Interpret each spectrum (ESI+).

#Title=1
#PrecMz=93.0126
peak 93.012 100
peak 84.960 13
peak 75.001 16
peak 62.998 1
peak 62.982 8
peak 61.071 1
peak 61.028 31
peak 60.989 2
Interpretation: Mass differences fit H2O to 75.001. No confident formula. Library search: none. Elutes at 740 s.

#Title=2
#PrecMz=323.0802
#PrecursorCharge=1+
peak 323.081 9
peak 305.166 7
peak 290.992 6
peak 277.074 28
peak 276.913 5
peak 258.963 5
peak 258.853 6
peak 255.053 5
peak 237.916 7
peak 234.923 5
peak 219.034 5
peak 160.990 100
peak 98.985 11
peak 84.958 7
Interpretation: Mass differences fit CH2O2 to 277.074. Ranked ion formulas (unconfirmed): C15H16ClN2O4+ 0.41. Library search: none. Elutes at 738 s.

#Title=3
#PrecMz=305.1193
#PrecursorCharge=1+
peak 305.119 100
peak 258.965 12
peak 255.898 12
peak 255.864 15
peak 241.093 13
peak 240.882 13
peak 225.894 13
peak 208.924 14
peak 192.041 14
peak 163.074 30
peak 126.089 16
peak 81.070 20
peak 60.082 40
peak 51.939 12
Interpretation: No confident formula. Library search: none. Elutes at 746 s.

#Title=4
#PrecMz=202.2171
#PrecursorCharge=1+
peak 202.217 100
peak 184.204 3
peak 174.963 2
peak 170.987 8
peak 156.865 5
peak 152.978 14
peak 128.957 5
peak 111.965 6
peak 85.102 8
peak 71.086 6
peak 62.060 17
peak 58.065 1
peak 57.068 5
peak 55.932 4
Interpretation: Likely formula C12H27NO ([M+H]+, ion C12H28NO+). Elutes at 743 s.

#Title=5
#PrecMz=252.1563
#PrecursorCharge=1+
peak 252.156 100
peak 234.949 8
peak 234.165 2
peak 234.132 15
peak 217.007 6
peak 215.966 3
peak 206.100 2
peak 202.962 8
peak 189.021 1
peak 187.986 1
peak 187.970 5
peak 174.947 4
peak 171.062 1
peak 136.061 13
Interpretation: Composition C12H23NNaO3+; not identified further. This ion alone may not settle the call. Elutes at 737 s.

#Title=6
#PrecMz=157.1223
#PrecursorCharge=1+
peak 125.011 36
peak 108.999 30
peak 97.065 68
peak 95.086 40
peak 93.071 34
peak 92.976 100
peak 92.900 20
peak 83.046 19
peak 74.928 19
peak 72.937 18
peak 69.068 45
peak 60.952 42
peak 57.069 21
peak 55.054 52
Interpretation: Composition C9H17O2+; not identified further. Much of the strong signal is not assigned to this ion. Elutes at 757 s.

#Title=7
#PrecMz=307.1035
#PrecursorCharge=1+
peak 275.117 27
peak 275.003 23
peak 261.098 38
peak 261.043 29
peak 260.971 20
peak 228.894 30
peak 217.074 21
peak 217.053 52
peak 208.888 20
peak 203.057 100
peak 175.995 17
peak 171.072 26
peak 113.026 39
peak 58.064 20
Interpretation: Mass differences fit CH2O2 to 261.098. No confident formula. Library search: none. Elutes at 749 s.

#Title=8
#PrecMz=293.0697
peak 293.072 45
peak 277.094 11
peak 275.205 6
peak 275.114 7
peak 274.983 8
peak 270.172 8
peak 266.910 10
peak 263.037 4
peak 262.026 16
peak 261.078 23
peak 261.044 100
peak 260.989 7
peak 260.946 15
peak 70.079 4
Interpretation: Best ion formula, uncertain: C12H13N4O3S+. A better scan would help confirm this. Confidence 0.81. Elutes at 753 s.
Assigned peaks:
261.044: C11H9N4O2S+ (CH4O lost)
262.026: C11H8N3O3S+ (CH5N lost)
293.072: precursor

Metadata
MS platform: 6545 Q-TOF LC/MS
Run type: blank
Study: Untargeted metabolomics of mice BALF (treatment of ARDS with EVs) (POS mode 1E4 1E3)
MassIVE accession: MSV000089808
